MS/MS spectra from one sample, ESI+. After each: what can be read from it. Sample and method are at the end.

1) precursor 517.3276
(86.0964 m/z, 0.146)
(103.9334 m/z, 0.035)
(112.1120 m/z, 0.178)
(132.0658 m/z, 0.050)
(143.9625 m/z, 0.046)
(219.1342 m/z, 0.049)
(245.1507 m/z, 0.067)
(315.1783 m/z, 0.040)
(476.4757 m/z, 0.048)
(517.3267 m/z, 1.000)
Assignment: By mass alone: 132.0658 C5H10NO3+, 112.1120 C7H14N+, 86.0964 C5H12N+. Possible markers: 86.0964 (leucine or isoleucine immonium). Candidate ion formulas, none certain: C29H45N2O6+ (73% of fragment height); C26H49N2O6S+ (83% of fragment height). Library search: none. It comes off at 4.3 min.

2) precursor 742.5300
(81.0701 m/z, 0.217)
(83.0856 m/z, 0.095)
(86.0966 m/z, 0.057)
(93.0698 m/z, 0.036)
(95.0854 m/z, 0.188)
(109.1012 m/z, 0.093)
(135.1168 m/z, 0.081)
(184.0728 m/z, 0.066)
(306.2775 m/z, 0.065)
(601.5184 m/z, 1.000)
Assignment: By mass alone: 135.1168 C10H15+, 109.1012 C8H13+, 95.0854 C7H11+, 86.0966 C5H12N+, 83.0856 C6H11+, 81.0701 C6H9+. No confident formula. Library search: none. It comes off at 5.7 min.

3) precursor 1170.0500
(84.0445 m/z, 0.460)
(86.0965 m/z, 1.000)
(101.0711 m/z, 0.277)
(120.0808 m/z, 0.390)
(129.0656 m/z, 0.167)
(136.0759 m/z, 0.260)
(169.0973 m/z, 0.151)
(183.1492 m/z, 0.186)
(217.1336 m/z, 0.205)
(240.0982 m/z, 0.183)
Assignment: By mass alone: 129.0656 C5H9N2O2+, 120.0808 C8H10N+, 101.0711 C4H9N2O+, 86.0965 C5H12N+, 84.0445 C4H6NO+. Possible markers: 120.0808 (phenylalanine immonium), 86.0965 (leucine or isoleucine immonium), 84.0445 (glutamate or glutamine fragment). No confident formula. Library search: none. It comes off at 4.9 min.

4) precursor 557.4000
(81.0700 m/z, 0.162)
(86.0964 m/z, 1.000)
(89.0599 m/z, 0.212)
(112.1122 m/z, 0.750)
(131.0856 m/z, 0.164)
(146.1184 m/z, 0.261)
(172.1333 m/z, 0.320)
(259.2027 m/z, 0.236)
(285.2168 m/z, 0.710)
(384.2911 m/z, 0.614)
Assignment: By mass alone: 146.1184 C7H16NO2+, 131.0856 C10H11+, 112.1122 C7H14N+, 89.0599 C4H9O2+, 86.0964 C5H12N+, 81.0700 C6H9+. Possible markers: 89.0599 (polyethylene glycol unit), 86.0964 (leucine or isoleucine immonium). No confident formula. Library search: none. It comes off at 5.6 min.

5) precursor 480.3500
(102.0548 m/z, 0.217) [C4H8NO2+]
(206.1018 m/z, 0.213) [C8H16NO5+]
(224.1133 m/z, 0.356) [C8H18NO6+]
(282.2794 m/z, 0.292) [C18H36NO+]
(300.2897 m/z, 0.303) [C18H38NO2+]
(318.2993 m/z, 0.905) [C18H40NO3+]
(360.3088 m/z, 0.185) [C20H42NO4+]
(444.3317 m/z, 0.155) [C24H46NO6+ loss of 2 H2O]
(462.3414 m/z, 0.177) [C24H48NO7+ loss of H2O]
(480.3542 m/z, 1.000) [precursor]
Assignment: A weak lead: HexSPB 18:0;O3, C24H49NO8, [M+H]+. (p = 0.56). It comes off at 4.6 min.

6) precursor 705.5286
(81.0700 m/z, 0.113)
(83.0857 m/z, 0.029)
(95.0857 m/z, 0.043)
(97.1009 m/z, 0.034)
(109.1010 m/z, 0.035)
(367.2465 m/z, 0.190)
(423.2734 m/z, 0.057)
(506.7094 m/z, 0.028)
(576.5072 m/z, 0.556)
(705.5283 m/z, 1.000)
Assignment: By mass alone: 109.1010 C8H13+, 97.1009 C7H13+, 95.0857 C7H11+, 83.0857 C6H11+, 81.0700 C6H9+. Candidate ion formulas, none certain: C40H74NaO8+ (76% of fragment height). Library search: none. It comes off at 6.1 min.

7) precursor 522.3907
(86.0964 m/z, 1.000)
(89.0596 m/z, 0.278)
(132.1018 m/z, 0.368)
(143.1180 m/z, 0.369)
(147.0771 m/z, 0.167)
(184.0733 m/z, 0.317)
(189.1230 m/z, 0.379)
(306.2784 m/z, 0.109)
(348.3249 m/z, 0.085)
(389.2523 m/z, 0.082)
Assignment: By mass alone: 89.0596 C4H9O2+, 86.0964 C5H12N+. Possible markers: 89.0596 (polyethylene glycol unit). Candidate ion formulas, none certain: C29H52N3O5+ (81% of fragment height). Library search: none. It comes off at 5.5 min.

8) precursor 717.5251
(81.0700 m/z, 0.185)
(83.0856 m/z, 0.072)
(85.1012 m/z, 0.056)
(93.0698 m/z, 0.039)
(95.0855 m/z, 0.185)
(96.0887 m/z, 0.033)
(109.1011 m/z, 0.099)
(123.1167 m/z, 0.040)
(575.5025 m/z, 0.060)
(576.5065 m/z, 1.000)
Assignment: Best ion formula, uncertain: C39H75NO8P+. What was isolated is the M+1 isotope of that ion. (p = 0.84). It comes off at 5.3 min.

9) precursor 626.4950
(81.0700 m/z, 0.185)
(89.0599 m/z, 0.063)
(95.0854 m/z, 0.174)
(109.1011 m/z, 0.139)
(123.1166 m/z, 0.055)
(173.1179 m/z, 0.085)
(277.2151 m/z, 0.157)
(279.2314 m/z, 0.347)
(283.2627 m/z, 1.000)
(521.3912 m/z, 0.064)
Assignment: By mass alone: 173.1179 C9H17O3+, 123.1166 C9H15+, 109.1011 C8H13+, 95.0854 C7H11+, 89.0599 C4H9O2+, 81.0700 C6H9+. Candidate ion formulas, none certain: C36H68NO7+ (93% of fragment height). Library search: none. It comes off at 5.8 min.

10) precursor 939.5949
(219.1746 m/z, 0.199) [C15H23O+ (piece *Cc1cc(C(C)(C)C)c(O)c(C(C)(C)C)c1)]
(370.9804 m/z, 0.016)
(394.1774 m/z, 0.014)
(463.5311 m/z, 0.013)
(481.2833 m/z, 0.145)
(601.1417 m/z, 0.014)
(640.3527 m/z, 0.017)
(661.4022 m/z, 0.020)
(729.4850 m/z, 0.015) [C48H66NaO4+]
(939.5964 m/z, 1.000) [precursor]
Assignment: Likely CC(C)(C)c1cc(CCC(=O)OCC(CO)(COC(=O)CCc2cc(C(C)(C)C)c(O)c(C(C)(C)C)c2)COC(=O)CCc2cc(C(C)(C)C)c(O)c(C(C)(C)C)c2)cc(C(C)(C)C)c1O (C56H84O10, [M+Na]+). (p = 0.71). It comes off at 6.0 min.
Possible structures for C56H84O10 [M+Na]+ (probability): CC(C)(C)c1cc(CCC(=O)OCC(CO)(COC(=O)CCc2cc(C(C)(C)C)c(O)c(C(C)(C)C)c2)COC(=O)CCc2cc(C(C)(C)C)c(O)c(C(C)(C)C)c2)cc(C(C)(C)C)c1O, p=0.71; other, p=0.29

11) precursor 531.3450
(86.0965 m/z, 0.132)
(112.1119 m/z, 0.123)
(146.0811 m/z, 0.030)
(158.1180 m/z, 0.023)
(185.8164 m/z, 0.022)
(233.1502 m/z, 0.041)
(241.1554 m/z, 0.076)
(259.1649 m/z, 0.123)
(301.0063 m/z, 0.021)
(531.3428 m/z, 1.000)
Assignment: By mass alone: 158.1180 C8H16NO2+, 146.0811 C6H12NO3+, 112.1119 C7H14N+, 86.0965 C5H12N+. Possible markers: 86.0965 (leucine or isoleucine immonium). Candidate ion formulas, none certain: C27H51N2O6S+ (69% of fragment height). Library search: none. It comes off at 4.6 min.

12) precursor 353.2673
(81.0700 m/z, 0.532) [C6H9+]
(93.0699 m/z, 0.407) [C7H9+]
(95.0855 m/z, 0.559) [C7H11+]
(107.0855 m/z, 0.370) [C8H11+]
(121.1011 m/z, 0.367) [C9H13+]
(135.1168 m/z, 0.374) [C10H15+]
(149.1324 m/z, 0.326) [C11H17+]
(163.1480 m/z, 0.278) [C12H19+]
(243.2110 m/z, 0.367) [C18H27+]
(261.2210 m/z, 1.000) [C18H29O+ loss of C3H8O3]
Assignment: A weak lead: MG 18:3, C21H36O4, [M+H]+. (p = 0.57). It comes off at 5.0 min.

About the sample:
Species: Zea mays, Bacillus subtilis
Instrument: Q-Exactive
Preparation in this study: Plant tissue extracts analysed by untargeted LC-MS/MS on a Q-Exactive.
Sample: material: seed; time: time point T1
Project: Corn Time Laps II
